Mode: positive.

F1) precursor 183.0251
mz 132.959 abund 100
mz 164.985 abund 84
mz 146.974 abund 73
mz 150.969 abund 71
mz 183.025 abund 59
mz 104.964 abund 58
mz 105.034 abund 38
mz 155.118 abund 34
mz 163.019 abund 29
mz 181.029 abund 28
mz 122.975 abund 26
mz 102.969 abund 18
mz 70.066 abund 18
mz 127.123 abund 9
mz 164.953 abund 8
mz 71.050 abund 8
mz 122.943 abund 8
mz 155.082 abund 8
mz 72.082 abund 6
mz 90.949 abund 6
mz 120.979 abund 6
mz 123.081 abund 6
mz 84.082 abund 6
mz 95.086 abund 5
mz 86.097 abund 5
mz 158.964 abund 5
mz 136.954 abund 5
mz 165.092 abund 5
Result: Precursor loses HF to 163.019. No formula scored well. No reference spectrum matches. It comes off at 0.4 min.

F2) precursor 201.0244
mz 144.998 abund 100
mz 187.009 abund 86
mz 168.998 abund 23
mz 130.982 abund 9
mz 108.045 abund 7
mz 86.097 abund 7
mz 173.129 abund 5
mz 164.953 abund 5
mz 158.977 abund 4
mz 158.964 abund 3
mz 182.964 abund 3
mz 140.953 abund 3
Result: Precursor loses CH4O to 168.998. No formula scored well. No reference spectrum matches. It comes off at 0.5 min.

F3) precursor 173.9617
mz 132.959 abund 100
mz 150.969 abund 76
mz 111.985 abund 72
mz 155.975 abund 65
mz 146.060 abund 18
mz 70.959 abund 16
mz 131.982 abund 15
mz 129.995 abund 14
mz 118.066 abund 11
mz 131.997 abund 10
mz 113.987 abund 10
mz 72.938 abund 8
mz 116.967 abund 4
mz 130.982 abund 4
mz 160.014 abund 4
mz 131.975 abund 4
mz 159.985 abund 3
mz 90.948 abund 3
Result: Likely inorganic or metal-containing ion. (p = 0.80). It comes off at 0.5 min.

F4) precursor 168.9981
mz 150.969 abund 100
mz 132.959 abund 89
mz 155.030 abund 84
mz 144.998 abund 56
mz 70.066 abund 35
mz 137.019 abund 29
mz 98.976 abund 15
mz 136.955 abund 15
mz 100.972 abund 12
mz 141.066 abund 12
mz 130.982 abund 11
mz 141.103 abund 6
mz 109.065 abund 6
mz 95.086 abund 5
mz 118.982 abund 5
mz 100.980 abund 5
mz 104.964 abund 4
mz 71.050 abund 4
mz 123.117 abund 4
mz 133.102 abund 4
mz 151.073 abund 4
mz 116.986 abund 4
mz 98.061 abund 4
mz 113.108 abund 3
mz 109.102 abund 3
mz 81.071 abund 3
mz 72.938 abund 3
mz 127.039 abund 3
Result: No formula scored well. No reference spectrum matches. It comes off at 0.5 min.

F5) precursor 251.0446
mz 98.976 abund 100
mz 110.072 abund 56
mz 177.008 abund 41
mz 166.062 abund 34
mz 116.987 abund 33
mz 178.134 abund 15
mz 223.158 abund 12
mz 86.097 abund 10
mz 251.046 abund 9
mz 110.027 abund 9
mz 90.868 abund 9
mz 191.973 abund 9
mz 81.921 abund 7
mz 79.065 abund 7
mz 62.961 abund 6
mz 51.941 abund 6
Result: Low-mass fragments fit 110.072 C5H8N3+, 86.097 C5H12N+. No formula scored well. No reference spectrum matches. It comes off at 0.5 min.

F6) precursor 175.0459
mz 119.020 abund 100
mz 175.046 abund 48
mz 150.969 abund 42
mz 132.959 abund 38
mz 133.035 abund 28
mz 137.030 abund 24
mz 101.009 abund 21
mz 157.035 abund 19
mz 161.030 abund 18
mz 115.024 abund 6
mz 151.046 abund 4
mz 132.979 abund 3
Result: Likely inorganic or metal-containing ion. This scan alone may not settle the call. (p = 0.78). It comes off at 0.6 min.

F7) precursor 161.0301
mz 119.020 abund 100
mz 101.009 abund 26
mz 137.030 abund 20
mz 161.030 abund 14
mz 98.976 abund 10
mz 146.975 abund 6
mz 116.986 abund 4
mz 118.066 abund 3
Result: Reads as magnesium adduct ion (MgC4H9O5+). (p = 0.83). It comes off at 0.6 min.

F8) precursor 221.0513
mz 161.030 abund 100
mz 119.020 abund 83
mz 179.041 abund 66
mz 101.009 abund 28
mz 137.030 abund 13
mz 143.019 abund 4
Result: Precursor loses C2H2O to 179.041, C2H4O2 to 161.030. No formula scored well. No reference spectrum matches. It comes off at 0.6 min.

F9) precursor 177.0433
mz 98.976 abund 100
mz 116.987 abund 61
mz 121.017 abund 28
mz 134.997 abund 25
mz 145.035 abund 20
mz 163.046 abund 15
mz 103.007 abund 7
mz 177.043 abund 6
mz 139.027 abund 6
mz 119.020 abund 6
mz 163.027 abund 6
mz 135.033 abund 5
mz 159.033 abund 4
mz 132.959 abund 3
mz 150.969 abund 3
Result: Reads as calcium adduct ion (CaC5H13O4+). (p = 0.96). It comes off at 0.6 min.

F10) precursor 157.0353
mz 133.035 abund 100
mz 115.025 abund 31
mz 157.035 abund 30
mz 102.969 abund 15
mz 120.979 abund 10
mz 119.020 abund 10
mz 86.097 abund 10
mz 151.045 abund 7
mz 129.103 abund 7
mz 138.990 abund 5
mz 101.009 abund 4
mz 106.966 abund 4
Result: Precursor loses C2H2O to 115.025. No formula scored well. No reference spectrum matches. It comes off at 0.6 min.

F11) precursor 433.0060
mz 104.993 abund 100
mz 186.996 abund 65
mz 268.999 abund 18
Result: Reads as salt cluster ion (C10H15O10Na6+). (p = 0.87). It comes off at 0.7 min.

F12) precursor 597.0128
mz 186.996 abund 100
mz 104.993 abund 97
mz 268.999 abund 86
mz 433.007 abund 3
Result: Reads as salt cluster ion (C14H21O14Na8+). (p = 0.94). It comes off at 0.7 min.

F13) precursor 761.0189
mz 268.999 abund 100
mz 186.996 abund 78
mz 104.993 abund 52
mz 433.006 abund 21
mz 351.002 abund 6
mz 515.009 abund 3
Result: Reads as salt cluster ion (C18H27O18Na10+). (p = 0.85). It comes off at 0.7 min.

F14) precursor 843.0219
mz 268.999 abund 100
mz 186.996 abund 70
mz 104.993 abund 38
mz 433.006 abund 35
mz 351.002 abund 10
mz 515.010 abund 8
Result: Reads as salt cluster ion (C20H30O20Na11+). (p = 0.67). It comes off at 0.7 min.

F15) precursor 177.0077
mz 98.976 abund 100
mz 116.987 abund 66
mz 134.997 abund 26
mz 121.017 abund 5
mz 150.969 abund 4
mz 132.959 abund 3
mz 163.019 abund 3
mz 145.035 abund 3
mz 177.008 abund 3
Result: Reads as calcium adduct ion (CaC4H9O5+). (p = 0.91). It comes off at 0.7 min.

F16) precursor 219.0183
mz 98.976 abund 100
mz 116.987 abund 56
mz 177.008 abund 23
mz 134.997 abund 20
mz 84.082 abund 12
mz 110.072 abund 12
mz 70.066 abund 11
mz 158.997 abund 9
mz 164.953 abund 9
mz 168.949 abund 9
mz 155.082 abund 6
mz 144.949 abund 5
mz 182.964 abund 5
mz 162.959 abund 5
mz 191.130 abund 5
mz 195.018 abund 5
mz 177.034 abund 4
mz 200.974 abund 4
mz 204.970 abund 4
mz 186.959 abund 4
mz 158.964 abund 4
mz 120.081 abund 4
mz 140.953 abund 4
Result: Likely inorganic or metal-containing ion. (p = 0.80). It comes off at 0.7 min.

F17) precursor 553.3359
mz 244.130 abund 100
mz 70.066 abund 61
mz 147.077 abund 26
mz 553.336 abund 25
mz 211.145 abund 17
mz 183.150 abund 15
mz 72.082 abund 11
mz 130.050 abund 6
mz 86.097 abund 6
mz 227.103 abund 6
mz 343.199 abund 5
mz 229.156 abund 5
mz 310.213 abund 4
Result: [M+H]+ of C26H44N6O7; a weak lead is CC(C)CC(N)C(=O)N1CCCC1C(=O)NC(C(=O)N1CCCC1C(=O)NC(CCC(N)=O)C(=O)O)C(C)C or something close to it. (p = 0.52). It comes off at 0.7 min.
Structure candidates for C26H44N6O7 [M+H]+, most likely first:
  0.33 CC(C)CC(N)C(=O)N1CCCC1C(=O)NC(C(=O)N1CCCC1C(=O)NC(CCC(N)=O)C(=O)O)C(C)C
  0.67 not listed
Assigned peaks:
  70.066 C4H8N+
  72.082 C4H10N+
  86.097 C5H12N+
  130.050 C5H8NO3+
  147.077 C5H11N2O3+
  183.150 C10H19N2O+
  211.145 C11H19N2O2+
  227.103 C10H15N2O4+
  229.156 C11H21N2O3+
  244.130 C10H18N3O4+
  343.199 C15H27N4O5+
  553.336 C26H45N6O7+ (precursor)

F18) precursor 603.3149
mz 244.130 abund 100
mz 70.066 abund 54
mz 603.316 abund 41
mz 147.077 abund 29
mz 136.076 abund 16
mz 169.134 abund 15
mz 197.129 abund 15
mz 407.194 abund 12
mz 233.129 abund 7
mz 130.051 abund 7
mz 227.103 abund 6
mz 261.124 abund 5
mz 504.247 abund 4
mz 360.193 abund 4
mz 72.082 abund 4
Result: [M+H]+ of C29H42N6O8; a weak lead is CC(C)C(N)C(=O)N1CCCC1C(=O)NC(Cc1ccc(O)cc1)C(=O)N1CCCC1C(=O)NC(CCC(N)=O)C(=O)O or something close to it. Class: Polypeptides. (p = 0.53). It comes off at 0.7 min.
Structure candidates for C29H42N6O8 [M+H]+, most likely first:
  0.46 CC(C)C(N)C(=O)N1CCCC1C(=O)NC(Cc1ccc(O)cc1)C(=O)N1CCCC1C(=O)NC(CCC(N)=O)C(=O)O
  0.54 not listed
Assigned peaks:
  70.066 C4H8N+
  72.082 C4H10N+
  130.051 C5H8NO3+
  136.076 C8H10NO+
  147.077 C5H11N2O3+
  169.134 C9H17N2O+
  197.129 C10H17N2O2+
  227.103 C10H15N2O4+
  233.129 C13H17N2O2+
  244.130 C10H18N3O4+
  261.124 C14H17N2O3+
  360.193 C19H26N3O4+
  407.194 C19H27N4O6+
  504.247 C24H34N5O7+ (loss of C5H9NO)
  603.316 C29H43N6O8+ (precursor)

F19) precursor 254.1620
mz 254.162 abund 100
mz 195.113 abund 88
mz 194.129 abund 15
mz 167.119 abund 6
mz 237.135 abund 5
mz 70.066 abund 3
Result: [M+H]+ of C11H19N5O2; a weak lead is Verpacamide A, NC(N)=NCCCC1NC(=O)C2CCCN2C1=O or something close to it. Class: Carboxylic acids and derivatives. (p = 0.60). It comes off at 0.7 min.
Structure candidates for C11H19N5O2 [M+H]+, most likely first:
  0.60 Verpacamide A, NC(N)=NCCCC1NC(=O)C2CCCN2C1=O
  0.40 not listed
Assigned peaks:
  167.119 C9H15N2O+ (loss of C2H5N3O)
  194.129 C10H16N3O+ (loss of CH4N2O)
  195.113 C10H15N2O2+ (loss of CH5N3)
  237.135 C11H17N4O2+ (loss of NH3)
  254.162 C11H20N5O2+ (precursor)

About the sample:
Sample origin: Pseudomonas fluorescens
MS platform: Q Exactive
Preparation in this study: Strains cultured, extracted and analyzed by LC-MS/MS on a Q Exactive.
Run details: strain: FW300-N2E3
Study: Tiny Earth JGI strains Batch 1
Tags: Tiny Earth, JGI, Antibiotic Discovery
MassIVE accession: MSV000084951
